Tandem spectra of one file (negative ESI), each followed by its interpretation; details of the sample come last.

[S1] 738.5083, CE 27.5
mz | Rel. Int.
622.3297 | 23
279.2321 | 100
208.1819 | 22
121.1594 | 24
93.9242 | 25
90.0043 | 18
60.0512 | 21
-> Tentative composition C41H73NO8P-.

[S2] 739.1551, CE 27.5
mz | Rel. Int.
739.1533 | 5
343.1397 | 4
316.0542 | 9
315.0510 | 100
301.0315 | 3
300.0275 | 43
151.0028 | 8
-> Candidate ion formulas, none certain: C22H36N4O22P-, score 0.62. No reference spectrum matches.

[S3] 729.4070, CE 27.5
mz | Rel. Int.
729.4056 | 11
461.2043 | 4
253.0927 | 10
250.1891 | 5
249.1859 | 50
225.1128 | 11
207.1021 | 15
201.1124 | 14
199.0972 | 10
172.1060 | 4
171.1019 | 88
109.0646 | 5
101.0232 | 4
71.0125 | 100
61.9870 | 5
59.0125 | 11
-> Candidate ion formulas, none certain: C38H57N4O10-, score 0.22. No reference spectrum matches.

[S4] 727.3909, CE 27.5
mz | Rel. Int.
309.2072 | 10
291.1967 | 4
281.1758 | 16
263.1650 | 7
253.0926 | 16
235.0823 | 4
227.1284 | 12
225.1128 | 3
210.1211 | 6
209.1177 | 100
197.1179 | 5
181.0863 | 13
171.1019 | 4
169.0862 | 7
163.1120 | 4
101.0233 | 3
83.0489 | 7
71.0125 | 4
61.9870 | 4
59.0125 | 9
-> No confident formula. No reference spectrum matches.

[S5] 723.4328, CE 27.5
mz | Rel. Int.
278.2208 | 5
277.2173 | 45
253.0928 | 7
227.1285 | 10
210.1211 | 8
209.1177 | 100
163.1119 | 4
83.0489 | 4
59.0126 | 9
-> Candidate ion formulas, none certain: C40H59N4O8-, score 0.11. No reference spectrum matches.

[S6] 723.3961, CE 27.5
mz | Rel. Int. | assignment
459.2237 | 13 | C22H35O10-
309.2072 | 24 | C18H29O4-
291.1967 | 6 | C18H27O3-
281.1758 | 24 | C16H25O4-
265.1802 | 7 | 
263.1651 | 8 | C16H23O3-
253.0925 | 21 | C9H17O8-
239.1289 | 5 | C13H19O4-
235.0821 | 8 | C9H15O7-
224.1368 | 7 | 
223.1335 | 100 | C13H19O3-
221.1178 | 9 | C13H17O3-
205.1227 | 10 | 
197.1176 | 16 | C11H17O3-
195.1382 | 13 | 
195.1021 | 22 | C11H15O3-
177.0915 | 7 | C11H13O2-
169.0862 | 16 | 
167.1070 | 5 | C10H15O2-
161.0445 | 3 | 
113.0234 | 4 | 
111.0804 | 6 | 
101.0232 | 6 | 
89.0231 | 4 | 
78.9579 | 4 | 
71.0126 | 6 | 
69.0332 | 7 | 
61.9870 | 4 | 
59.0125 | 35 | 
-> Tentative composition C38H59O13-. (p = 0.79).

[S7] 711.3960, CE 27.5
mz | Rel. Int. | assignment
266.1839 | 4 | 
265.1807 | 39 | C16H25O3-
253.0927 | 9 | C9H17O8-
227.1284 | 11 | C12H19O4-
210.1211 | 7 | 
209.1177 | 100 | C12H17O3-
167.1069 | 5 | 
163.1120 | 3 | 
83.0490 | 5 | 
59.0125 | 5 | 
-> Tentative composition C37H59O13-. (p = 0.51).

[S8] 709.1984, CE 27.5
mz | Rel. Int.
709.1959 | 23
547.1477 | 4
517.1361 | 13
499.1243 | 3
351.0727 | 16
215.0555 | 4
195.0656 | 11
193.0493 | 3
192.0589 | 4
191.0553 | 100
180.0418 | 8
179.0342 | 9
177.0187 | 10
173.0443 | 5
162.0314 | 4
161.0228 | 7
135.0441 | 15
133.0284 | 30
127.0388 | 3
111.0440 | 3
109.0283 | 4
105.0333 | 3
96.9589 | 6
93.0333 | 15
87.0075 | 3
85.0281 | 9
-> Ion C32H37O18-, likely [M-H]- of C32H38O18; structure open.

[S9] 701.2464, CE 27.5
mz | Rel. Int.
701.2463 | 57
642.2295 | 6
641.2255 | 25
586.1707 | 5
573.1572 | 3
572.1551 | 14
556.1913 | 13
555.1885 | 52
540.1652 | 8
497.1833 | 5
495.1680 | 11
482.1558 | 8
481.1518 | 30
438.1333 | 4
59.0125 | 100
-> Precursor loses C2H4O2 to 641.2255, C6H10O4 to 555.1885. Candidate ion formulas, none certain: C33H38FN4O12-, score 0.86. If right, neutral C33H39FN4O12, [M-H]-. If C33H38FN4O12-: main product ions: 641.2255 C31H34FN4O10-, 540.1652 C23H27FN3O11-. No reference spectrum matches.

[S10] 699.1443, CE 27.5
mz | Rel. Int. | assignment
699.1373 | 11 | 
655.1542 | 11 | C25H35O18S- loss of CO2
613.1439 | 19 | C23H33O17S- loss of C3H2O3
451.1634 | 4 | 
371.1342 | 5 | C17H23O9-
327.0031 | 5 | C9H11O11S-
283.0130 | 20 | C8H11O9S-
241.0020 | 44 | C6H9O8S-
209.0814 | 18 | C11H13O4-
194.0578 | 10 | C10H10O4-•
179.0342 | 11 | 
152.9853 | 4 | 
103.0026 | 4 | 
96.9589 | 100 | 
79.9561 | 5 | 
59.0125 | 6 | 
-> Tentative composition C26H35O20S-. (p = 0.77).

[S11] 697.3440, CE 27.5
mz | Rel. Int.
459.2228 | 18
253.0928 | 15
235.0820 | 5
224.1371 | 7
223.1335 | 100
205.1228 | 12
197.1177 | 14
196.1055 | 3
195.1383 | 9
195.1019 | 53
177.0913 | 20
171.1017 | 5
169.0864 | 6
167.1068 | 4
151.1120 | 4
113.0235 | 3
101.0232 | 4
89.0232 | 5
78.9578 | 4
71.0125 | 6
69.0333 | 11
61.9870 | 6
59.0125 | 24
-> No confident formula. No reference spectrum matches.

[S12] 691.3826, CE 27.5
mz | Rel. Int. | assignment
691.3825 | 75 | precursor
456.1715 | 8 | 
455.1685 | 100 | C18H32O11P-
437.1578 | 6 | C18H30O10P-
363.1210 | 8 | C15H24O8P-
253.2171 | 22 | C16H29O2-
227.1284 | 10 | C12H19O4-
227.0332 | 4 | C6H12O7P-
210.1211 | 5 | 
209.1178 | 86 | C12H17O3-
171.0057 | 6 | C3H8O6P-
165.1279 | 3 | 
163.1123 | 5 | C11H15O-
152.9949 | 50 | 
83.0491 | 6 | 
78.9578 | 33 | 
-> Tentative composition C34H60O12P-.

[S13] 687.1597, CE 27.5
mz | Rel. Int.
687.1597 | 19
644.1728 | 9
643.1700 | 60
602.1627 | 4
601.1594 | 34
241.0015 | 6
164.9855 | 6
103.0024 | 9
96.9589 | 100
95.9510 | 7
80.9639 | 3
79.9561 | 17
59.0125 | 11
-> Precursor loses CO2 to 643.1700, C3H2O3 to 601.1594. No confident formula. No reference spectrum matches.

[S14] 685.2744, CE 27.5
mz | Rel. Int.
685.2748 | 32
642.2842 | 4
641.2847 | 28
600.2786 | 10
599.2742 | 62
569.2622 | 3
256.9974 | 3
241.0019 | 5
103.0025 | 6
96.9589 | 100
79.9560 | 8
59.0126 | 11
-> Precursor loses CO2 to 641.2847, C3H2O3 to 599.2742. No confident formula. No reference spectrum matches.

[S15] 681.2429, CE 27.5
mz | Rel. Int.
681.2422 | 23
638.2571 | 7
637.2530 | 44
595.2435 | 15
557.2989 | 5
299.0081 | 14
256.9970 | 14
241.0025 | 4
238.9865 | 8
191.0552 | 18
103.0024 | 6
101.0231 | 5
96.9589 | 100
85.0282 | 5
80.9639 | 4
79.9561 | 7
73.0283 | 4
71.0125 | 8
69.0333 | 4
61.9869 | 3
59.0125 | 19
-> Tentative composition C29H45O16S-.

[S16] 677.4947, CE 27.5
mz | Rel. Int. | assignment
677.4965 | 100 | precursor
659.4850 | 1 | 
550.4294 | 1 | 
452.3321 | 1 | 
451.3288 | 5 | C24H43N4O4-
450.3449 | 2 | C24H44N5O3-
433.3167 | 1 | 
367.2712 | 1 | C19H35N4O3-
341.2918 | 1 | C18H37N4O2-
333.2285 | 1 | C17H33O6-
324.2646 | 1 | 
309.2181 | 1 | 
242.1870 | 1 | C12H24N3O2-
226.1636 | 1 | 
225.1603 | 12 | C12H21N2O2-
224.1762 | 3 | C12H22N3O-
207.1495 | 2 | 
143.0813 | 1 | 
125.0710 | 1 | 
83.0489 | 17 | 
81.0333 | 7 | C3H3N3-•
-> Tentative composition C36H65N6O6-. (p = 0.81).

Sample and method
Source given for the study: Oenanthe javanica
Acquired on: Q Exactive
Project: Reference metabolome of Oenanthe javanica, several tissues, redundant spectra removed
